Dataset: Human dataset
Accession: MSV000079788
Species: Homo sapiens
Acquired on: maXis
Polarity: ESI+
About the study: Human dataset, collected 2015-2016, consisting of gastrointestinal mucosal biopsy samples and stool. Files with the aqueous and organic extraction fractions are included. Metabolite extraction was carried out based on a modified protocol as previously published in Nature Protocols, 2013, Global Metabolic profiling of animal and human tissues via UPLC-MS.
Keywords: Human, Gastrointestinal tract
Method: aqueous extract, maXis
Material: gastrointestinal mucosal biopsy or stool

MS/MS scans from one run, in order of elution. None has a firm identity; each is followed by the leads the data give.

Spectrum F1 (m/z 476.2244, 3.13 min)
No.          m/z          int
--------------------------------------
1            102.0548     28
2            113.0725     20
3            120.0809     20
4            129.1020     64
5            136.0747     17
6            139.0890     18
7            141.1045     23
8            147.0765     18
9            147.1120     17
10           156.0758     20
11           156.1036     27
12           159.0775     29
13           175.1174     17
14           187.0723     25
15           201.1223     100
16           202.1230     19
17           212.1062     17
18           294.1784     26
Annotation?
By mass alone: 147.1120 C6H15N2O2+, 102.0548 C4H8NO2+. No formula scored well. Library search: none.

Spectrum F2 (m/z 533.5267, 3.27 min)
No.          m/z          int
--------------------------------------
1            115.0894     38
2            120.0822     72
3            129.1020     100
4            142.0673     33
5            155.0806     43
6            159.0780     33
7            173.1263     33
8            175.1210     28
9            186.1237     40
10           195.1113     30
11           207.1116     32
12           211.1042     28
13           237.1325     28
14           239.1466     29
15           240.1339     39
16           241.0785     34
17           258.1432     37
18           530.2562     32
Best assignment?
No formula scored well. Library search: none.

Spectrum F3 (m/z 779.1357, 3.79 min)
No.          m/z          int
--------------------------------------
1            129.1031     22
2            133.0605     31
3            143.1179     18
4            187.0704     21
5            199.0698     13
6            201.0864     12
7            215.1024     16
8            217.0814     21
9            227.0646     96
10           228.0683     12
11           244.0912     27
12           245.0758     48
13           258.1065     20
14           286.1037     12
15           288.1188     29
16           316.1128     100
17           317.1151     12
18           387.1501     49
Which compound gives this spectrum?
No formula scored well. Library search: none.

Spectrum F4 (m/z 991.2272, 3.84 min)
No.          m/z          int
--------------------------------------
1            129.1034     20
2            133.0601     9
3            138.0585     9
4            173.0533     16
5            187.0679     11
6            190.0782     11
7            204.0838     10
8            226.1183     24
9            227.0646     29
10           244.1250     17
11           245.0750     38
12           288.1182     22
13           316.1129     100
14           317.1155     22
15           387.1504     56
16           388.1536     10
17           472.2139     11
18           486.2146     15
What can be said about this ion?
No formula scored well. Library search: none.

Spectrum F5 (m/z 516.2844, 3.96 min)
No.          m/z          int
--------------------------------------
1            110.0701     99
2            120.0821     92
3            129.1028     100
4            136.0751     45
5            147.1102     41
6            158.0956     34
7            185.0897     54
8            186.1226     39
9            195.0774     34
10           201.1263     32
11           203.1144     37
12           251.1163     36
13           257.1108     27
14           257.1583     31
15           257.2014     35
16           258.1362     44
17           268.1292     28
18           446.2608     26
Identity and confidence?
No formula scored well. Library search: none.

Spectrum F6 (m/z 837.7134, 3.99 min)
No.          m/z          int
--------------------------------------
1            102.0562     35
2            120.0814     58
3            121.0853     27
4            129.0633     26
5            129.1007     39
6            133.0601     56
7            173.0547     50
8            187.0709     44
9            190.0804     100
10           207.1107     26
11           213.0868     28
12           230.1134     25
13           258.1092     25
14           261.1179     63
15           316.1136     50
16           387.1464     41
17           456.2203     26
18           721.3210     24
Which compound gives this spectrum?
By mass alone: 173.0547 C6H9N2O4+. No formula scored well. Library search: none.

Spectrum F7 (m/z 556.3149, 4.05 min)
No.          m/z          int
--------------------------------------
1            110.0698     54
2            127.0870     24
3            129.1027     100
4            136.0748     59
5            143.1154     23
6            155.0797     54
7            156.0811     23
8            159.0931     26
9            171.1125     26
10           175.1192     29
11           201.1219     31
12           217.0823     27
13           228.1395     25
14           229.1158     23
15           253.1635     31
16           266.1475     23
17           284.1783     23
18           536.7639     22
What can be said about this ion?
By mass alone: 127.0870 C6H11N2O+. No formula scored well. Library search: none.

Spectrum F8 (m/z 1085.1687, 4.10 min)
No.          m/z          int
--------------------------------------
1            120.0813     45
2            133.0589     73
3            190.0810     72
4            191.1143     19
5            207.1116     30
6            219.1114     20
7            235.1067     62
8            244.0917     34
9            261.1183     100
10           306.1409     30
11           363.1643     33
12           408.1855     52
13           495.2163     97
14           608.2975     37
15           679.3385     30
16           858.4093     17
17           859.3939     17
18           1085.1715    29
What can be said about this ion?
No formula scored well. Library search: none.
